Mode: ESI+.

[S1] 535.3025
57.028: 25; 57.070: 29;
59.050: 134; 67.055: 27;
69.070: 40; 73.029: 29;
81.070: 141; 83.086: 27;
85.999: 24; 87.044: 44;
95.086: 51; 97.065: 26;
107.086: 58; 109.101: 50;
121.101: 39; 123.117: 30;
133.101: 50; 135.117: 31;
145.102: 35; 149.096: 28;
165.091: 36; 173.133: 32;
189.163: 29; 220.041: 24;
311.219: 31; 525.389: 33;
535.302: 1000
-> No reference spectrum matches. No confident formula. Small ions: 173.133 C13H17+, 145.102 C11H13+, 135.117 C10H15+, 133.101 C10H13+, 123.117 C9H15+, 109.101 C8H13+, 107.086 C8H11+, 97.065 C6H9O+, 95.086 C7H11+, 87.044 C4H7O2+, 83.086 C6H11+, 81.070 C6H9+, 73.029 C3H5O2+, 69.070 C5H9+, 67.055 C5H7+, 59.050 C3H7O+, 57.070 C4H9+. tR 339 s.

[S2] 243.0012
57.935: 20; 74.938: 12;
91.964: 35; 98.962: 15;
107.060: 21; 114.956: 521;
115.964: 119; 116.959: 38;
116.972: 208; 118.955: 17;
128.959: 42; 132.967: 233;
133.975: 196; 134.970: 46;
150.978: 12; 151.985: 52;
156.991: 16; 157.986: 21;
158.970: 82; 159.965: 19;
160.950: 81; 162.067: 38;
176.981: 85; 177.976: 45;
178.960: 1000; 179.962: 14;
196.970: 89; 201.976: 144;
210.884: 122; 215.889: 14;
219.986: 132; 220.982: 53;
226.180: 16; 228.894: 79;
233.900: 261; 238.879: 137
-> Reads as inorganic or metal-containing ion. Estimated probability 0.80. tR 407 s.

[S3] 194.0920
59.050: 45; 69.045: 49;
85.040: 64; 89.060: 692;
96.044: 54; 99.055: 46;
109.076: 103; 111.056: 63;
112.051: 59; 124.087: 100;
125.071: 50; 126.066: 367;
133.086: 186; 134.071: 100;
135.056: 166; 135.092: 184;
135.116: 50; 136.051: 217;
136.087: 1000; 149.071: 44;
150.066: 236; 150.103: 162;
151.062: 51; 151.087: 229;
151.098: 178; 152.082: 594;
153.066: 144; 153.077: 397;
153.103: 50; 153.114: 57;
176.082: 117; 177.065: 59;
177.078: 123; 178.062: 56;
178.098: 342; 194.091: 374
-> Ion C9H12N3O2+, likely [M+H]+ of C9H11N3O2; structure open. Estimated probability 0.88. tR 357 s.
Annotated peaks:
- m/z 59.050 C3H7O+ loss of C6H5N3O
- m/z 69.045 C3H5N2+ loss of C6H7NO2
- m/z 85.040 C3H5N2O+ loss of C6H7NO
- m/z 96.044 C5H6NO+ loss of C4H6N2O
- m/z 99.055 C4H7N2O+ loss of C5H5NO
- m/z 109.076 C6H9N2+ loss of C3H3NO2
- m/z 111.056 C5H7N2O+ loss of C4H5NO
- m/z 112.051 C4H6N3O+ loss of C5H6O
- m/z 124.087 C6H10N3+ loss of C3H2O2
- m/z 125.071 C6H9N2O+ loss of C3H3NO
- m/z 126.066 C5H8N3O+ loss of C4H4O
- m/z 134.071 C7H8N3+ loss of C2H4O2
- m/z 135.056 C7H7N2O+ loss of C2H5NO
- m/z 135.092 C8H11N2+ loss of CHNO2
- m/z 136.051 C6H6N3O+ loss of C3H6O
- m/z 136.087 C7H10N3+ loss of C2H2O2
- m/z 149.071 C8H9N2O+ loss of CH3NO
- m/z 150.066 C7H8N3O+ loss of C2H4O
- m/z 150.103 C8H12N3+ loss of CO2
- m/z 151.087 C8H11N2O+ loss of HNCO
- m/z 152.082 C7H10N3O+ loss of C2H2O
- m/z 153.066 C7H9N2O2+ loss of C2H3N
- m/z 176.082 C9H10N3O+ loss of H2O
- m/z 177.065 C9H9N2O2+ loss of NH3
- m/z 178.062 C8H8N3O2+ loss of CH4
- m/z 194.091 C9H12N3O2+ (precursor)
Possible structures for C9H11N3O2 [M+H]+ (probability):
- CC(=O)Nc1cccc(NC(C)=O)n1, p=0.06
- CC(=O)Nc1[nH]c(=O)ncc1C1CC1 (in silico), p=0.05
- not listed, p=0.89

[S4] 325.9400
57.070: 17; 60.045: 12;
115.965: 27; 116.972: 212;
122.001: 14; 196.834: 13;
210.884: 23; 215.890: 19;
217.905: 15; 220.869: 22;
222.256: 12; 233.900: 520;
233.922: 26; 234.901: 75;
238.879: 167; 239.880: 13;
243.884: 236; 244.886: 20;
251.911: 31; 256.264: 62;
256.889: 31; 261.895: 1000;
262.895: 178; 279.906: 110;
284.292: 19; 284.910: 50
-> Reads as inorganic or metal-containing ion. Estimated probability 0.80. tR 356 s.

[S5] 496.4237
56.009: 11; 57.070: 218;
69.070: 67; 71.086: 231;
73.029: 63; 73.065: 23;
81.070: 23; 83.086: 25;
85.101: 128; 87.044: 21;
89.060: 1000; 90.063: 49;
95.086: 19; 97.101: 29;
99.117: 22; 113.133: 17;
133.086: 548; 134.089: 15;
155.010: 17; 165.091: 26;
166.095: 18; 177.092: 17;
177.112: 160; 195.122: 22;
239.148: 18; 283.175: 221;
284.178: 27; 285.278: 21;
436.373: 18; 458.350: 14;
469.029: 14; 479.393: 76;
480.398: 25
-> [M+NH4]+ of C26H54O7; a weak lead is 3,6,9,12,15,18-Hexaoxadotriacontan-1-ol, CCCCCCCCCCCCCCOCCOCCOCCOCCOCCOCCO or something close to it. Estimated probability 0.58. tR 342 s.
Annotated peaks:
- m/z 57.070 C4H9+
- m/z 69.070 C5H9+
- m/z 71.086 C5H11+
- m/z 73.029 C3H5O2+
- m/z 85.101 C6H13+
- m/z 283.175 C12H27O7+
- m/z 479.393 C26H55O7+ loss of NH3
Possible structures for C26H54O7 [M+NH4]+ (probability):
- 3,6,9,12,15,18-Hexaoxadotriacontan-1-ol, CCCCCCCCCCCCCCOCCOCCOCCOCCOCCOCCO, p=0.58
- not listed, p=0.42

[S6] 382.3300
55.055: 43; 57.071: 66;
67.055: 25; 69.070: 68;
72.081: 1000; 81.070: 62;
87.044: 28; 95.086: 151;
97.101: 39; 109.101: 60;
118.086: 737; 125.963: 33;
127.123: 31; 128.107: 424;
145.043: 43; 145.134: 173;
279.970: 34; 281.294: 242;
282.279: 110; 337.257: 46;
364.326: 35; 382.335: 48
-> A weak lead: FA 18:1 amide of valine, C23H43NO3, [M+H]+. Estimated probability 0.57. tR 343 s.
Annotated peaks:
- m/z 55.055 C4H7+
- m/z 57.071 C4H9+
- m/z 69.070 C5H9+
- m/z 72.081 C4H10N+
- m/z 81.070 C6H9+
- m/z 95.086 C7H11+
- m/z 109.101 C8H13+
- m/z 118.086 C5H12NO2+
- m/z 128.107 C7H14NO+
- m/z 282.279 C18H36NO+ loss of C5H8O2
- m/z 382.335 C23H44NO3+ (precursor)

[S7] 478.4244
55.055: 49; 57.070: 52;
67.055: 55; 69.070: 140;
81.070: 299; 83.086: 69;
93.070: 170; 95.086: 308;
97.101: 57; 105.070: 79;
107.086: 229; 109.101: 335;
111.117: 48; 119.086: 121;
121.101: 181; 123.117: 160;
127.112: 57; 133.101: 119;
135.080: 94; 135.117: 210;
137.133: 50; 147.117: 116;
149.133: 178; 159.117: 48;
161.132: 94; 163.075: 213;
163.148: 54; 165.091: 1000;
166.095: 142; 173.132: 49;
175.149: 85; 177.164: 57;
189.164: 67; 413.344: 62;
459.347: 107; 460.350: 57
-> [M+NH4]+ of C30H52O3; a weak lead is Protopanaxadiol, CC(C)=CCCC(C)(O)C1CCC2(C)C1C(O)CC1C3(C)CCC(O)C(C)(C)C3CCC12C or something close to it. Estimated probability 0.59. tR 342 s.
Annotated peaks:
- m/z 55.055 C4H7+
- m/z 57.070 C4H9+
- m/z 67.055 C5H7+
- m/z 69.070 C5H9+
- m/z 81.070 C6H9+
- m/z 83.086 C6H11+
- m/z 93.070 C7H9+
- m/z 95.086 C7H11+
- m/z 97.101 C7H13+
- m/z 105.070 C8H9+
- m/z 107.086 C8H11+
- m/z 109.101 C8H13+
- m/z 111.117 C8H15+
- m/z 119.086 C9H11+
- m/z 123.117 C9H15+
- m/z 127.112 C8H15O+
- m/z 133.101 C10H13+
- m/z 135.080 C9H11O+
- m/z 135.117 C10H15+
- m/z 137.133 C10H17+
- m/z 147.117 C11H15+
- m/z 149.133 C11H17+
- m/z 159.117 C12H15+
- m/z 161.132 C12H17+
- m/z 163.075 C10H11O2+
- m/z 163.148 C12H19+
- m/z 165.091 C10H13O2+
- m/z 173.132 C13H17+
- m/z 175.149 C13H19+
- m/z 177.164 C13H21+
- m/z 189.164 C14H21+
Possible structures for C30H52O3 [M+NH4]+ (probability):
- Protopanaxadiol, CC(C)=CCCC(C)(O)C1CCC2(C)C1C(O)CC1C3(C)CCC(O)C(C)(C)C3CCC12C, p=0.22
- Panaxadiol, CC1(C)CCCC(C)(C2CCC3(C)C2C(O)CC2C4(C)CCC(O)C(C)(C)C4CCC23C)O1, p=0.04
- not listed, p=0.74

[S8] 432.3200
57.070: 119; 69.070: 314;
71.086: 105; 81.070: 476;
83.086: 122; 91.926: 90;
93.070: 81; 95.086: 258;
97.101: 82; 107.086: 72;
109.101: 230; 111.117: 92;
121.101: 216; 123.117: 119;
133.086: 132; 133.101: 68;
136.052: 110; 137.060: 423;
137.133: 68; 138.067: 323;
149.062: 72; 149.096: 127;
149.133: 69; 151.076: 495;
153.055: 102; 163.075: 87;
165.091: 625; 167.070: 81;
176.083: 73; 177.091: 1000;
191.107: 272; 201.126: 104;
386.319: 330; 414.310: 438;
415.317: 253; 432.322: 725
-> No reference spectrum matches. Ranked ion formulas (unconfirmed): C25H42N3O3+ (100% of fragment height). Top candidate: [M+H]+ of C25H41N3O3. Under C25H42N3O3+: peaks explained: 414.310 C25H40N3O2+, 386.319 C24H40N3O+, 191.107 C12H15O2+, 177.091 C11H13O2+, 167.070 C9H11O3+, 165.091 C10H13O2+, 163.075 C10H11O2+, 153.055 C8H9O3+, 151.076 C9H11O2+, 149.133 C11H17+, 149.096 C10H13O+, 138.067 C6H8N3O+, 137.133 C10H17+, 137.060 C8H9O2+, 133.101 C10H13+, 123.117 C9H15+, 111.117 C8H15+, 109.101 C8H13+, 107.086 C8H11+, 97.101 C7H13+, 95.086 C7H11+, 93.070 C7H9+, 83.086 C6H11+, 81.070 C6H9+, 71.086 C5H11+, 69.070 C5H9+, 57.070 C4H9+. Precursor loses H2O to 414.310. tR 340 s.

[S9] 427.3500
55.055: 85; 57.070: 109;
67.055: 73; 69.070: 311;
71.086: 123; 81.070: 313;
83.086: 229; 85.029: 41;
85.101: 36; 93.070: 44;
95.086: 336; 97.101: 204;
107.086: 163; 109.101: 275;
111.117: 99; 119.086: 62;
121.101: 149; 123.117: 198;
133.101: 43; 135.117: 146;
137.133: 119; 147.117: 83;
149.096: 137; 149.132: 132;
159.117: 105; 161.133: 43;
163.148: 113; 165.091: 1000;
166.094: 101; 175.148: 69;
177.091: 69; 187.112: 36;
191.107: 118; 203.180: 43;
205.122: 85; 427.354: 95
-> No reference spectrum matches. Ranked ion formulas (unconfirmed): C24H47N2O4+ (100% of fragment height). Small ions: 163.148 C12H19+, 159.117 C12H15+, 149.132 C11H17+, 147.117 C11H15+, 137.133 C10H17+, 135.117 C10H15+, 123.117 C9H15+, 119.086 C9H11+, 111.117 C8H15+, 109.101 C8H13+, 107.086 C8H11+, 97.101 C7H13+, 95.086 C7H11+, 83.086 C6H11+, 81.070 C6H9+, 71.086 C5H11+, 69.070 C5H9+, 67.055 C5H7+, 57.070 C4H9+, 55.055 C4H7+. tR 347 s.

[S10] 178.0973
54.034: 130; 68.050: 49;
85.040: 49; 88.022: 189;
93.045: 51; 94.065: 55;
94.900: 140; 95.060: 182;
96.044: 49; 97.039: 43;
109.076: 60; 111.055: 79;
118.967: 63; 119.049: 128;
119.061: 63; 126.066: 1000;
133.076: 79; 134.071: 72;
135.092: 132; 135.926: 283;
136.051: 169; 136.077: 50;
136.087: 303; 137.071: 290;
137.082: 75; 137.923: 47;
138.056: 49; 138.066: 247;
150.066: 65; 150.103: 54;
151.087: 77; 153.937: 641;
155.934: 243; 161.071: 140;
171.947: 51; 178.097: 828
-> Ion C9H12N3O+, likely [M+H]+ of C9H11N3O; structure open. Estimated probability 0.75. tR 372 s.
Annotated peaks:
- m/z 54.034 C3H4N+ loss of C6H8N2O
- m/z 68.050 C4H6N+ loss of C5H6N2O
- m/z 85.040 C3H5N2O+ loss of C6H7N
- m/z 93.045 C5H5N2+ loss of C4H7NO
- m/z 94.065 C6H8N+ loss of C3H4N2O
- m/z 95.060 C5H7N2+ loss of C4H5NO
- m/z 96.044 C5H6NO+ loss of C4H6N2
- m/z 97.039 C4H5N2O+ loss of C5H7N
- m/z 109.076 C6H9N2+ loss of C3H3NO
- m/z 111.055 C5H7N2O+ loss of C4H5N
- m/z 119.049 C8H7O+ loss of CH5N3
- m/z 119.061 C7H7N2+ loss of C2H5NO
- m/z 126.066 C5H8N3O+ loss of C4H4
- m/z 133.076 C8H9N2+ loss of CH3NO
- m/z 134.071 C7H8N3+ loss of C2H4O
- m/z 135.092 C8H11N2+ loss of HNCO
- m/z 136.051 C6H6N3O+ loss of C3H6
- m/z 136.087 C7H10N3+ loss of C2H2O
- m/z 137.071 C7H9N2O+ loss of C2H3N
- m/z 138.066 C6H8N3O+ loss of C3H4
- m/z 150.066 C7H8N3O+ loss of C2H4
- m/z 150.103 C8H12N3+ loss of CO
- m/z 151.087 C8H11N2O+ loss of HCN
- m/z 161.071 C9H9N2O+ loss of NH3
- m/z 178.097 C9H12N3O+ (precursor)

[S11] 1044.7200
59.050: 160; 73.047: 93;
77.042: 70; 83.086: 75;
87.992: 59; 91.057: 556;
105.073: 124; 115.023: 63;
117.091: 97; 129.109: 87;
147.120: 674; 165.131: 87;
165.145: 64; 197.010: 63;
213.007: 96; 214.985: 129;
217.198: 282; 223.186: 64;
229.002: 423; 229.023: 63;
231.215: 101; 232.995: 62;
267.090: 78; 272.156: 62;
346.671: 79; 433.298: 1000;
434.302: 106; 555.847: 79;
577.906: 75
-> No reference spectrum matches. No confident formula. Small ions: 83.086 C6H11+, 59.050 C3H7O+. tR 422 s.

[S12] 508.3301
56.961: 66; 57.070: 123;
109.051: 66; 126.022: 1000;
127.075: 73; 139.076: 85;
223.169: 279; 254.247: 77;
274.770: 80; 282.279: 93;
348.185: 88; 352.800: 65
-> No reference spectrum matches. Ranked ion formulas (unconfirmed): C25H50NO7S+ (76% of fragment height). Small ions: 57.070 C4H9+. tR 360 s.

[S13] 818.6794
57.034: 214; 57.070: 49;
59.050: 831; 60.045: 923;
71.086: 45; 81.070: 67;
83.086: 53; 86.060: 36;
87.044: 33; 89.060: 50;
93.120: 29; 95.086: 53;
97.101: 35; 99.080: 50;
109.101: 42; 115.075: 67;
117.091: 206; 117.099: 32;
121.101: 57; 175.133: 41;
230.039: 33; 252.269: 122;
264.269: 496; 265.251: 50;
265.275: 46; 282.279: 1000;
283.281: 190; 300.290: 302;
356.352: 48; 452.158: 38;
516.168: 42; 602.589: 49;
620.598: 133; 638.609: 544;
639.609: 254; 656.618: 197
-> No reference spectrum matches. No confident formula. Small ions: 95.086 C7H11+, 89.060 C4H9O2+, 83.086 C6H11+, 81.070 C6H9+, 60.045 C2H6NO+, 59.050 C3H7O+, 57.034 C3H5O+. tR 360 s.

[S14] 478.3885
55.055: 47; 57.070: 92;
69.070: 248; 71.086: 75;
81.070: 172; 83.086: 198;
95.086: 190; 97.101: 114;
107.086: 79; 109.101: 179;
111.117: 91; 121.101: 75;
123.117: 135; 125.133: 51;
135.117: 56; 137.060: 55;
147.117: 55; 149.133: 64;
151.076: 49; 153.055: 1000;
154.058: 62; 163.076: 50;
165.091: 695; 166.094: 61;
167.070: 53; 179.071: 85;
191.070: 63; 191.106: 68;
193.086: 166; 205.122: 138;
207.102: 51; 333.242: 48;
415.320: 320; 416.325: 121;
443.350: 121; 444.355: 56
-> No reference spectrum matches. No confident formula. Precursor loses H2O + NH3 to 443.350. Small ions: 149.133 C11H17+, 147.117 C11H15+, 135.117 C10H15+, 125.133 C9H17+, 123.117 C9H15+, 111.117 C8H15+, 109.101 C8H13+, 107.086 C8H11+, 97.101 C7H13+, 95.086 C7H11+, 83.086 C6H11+, 81.070 C6H9+, 71.086 C5H11+, 69.070 C5H9+, 57.070 C4H9+. tR 345 s.

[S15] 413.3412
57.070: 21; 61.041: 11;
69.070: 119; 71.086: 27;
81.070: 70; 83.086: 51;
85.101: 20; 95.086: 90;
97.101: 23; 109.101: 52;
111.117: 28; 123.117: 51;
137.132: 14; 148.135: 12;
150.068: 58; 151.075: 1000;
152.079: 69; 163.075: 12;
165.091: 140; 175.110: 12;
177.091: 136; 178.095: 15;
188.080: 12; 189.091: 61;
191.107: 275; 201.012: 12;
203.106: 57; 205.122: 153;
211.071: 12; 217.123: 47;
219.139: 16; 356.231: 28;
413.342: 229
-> [M+H]+ of C28H44O2; a weak lead is CC(C)=CCCC(C)CCCC(C)=CCCC1(C)CCc2cc(O)c(C)c(C)c2O1 or something close to it. Class: Prenol lipids. Estimated probability 0.52. tR 349 s.
Annotated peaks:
- m/z 69.070 C5H9+
- m/z 81.070 C6H9+
- m/z 83.086 C6H11+
- m/z 95.086 C7H11+
- m/z 109.101 C8H13+
- m/z 123.117 C9H15+
- m/z 151.075 C9H11O2+
- m/z 165.091 C10H13O2+
- m/z 177.091 C11H13O2+
- m/z 189.091 C12H13O2+
- m/z 191.107 C12H15O2+
- m/z 203.106 C13H15O2+
- m/z 205.122 C13H17O2+
- m/z 217.123 C14H17O2+ loss of C14H28
- m/z 413.342 C28H45O2+ (precursor)
Possible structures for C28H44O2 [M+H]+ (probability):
- CC(C)=CCCC(C)CCCC(C)=CCCC1(C)CCc2cc(O)c(C)c(C)c2O1, p=0.37
- CC(=CCCC1(C)CCc2c(C)c(O)cc(C)c2O1)CCC=C(C)CCCC(C)C, p=0.20
- C=CC(C(C)CCC=C(C)CCCC(C)C)C1(C)CCc2c(C)c(O)cc(C)c2O1, p=0.03
- not listed, p=0.40

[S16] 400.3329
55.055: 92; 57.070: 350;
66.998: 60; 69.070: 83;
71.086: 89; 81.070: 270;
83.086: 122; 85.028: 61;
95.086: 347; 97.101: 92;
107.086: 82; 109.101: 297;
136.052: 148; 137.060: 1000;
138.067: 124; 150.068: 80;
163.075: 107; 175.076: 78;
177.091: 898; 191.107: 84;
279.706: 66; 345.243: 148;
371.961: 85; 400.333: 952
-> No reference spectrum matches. No confident formula. Small ions: 109.101 C8H13+, 107.086 C8H11+, 97.101 C7H13+, 95.086 C7H11+, 85.028 C4H5O2+, 83.086 C6H11+, 81.070 C6H9+, 71.086 C5H11+, 69.070 C5H9+, 57.070 C4H9+, 55.055 C4H7+. tR 346 s.

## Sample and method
Source: Mus musculus
MS platform: Q Exactive
Preparation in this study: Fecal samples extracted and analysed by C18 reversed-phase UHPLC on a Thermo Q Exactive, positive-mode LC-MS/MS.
Strain: C57BL/6N
Medium: high-fat diet
Latitude and longitude as deposited: 42.06 N, 87.67 W
Treatment: control (no sleep disruption)
Material: feces
Time: day 4 of sleep disruption
Method: C18 RP UHPLC, Q Exactive, positive mode
Data set: ONR MouseStudy
Repository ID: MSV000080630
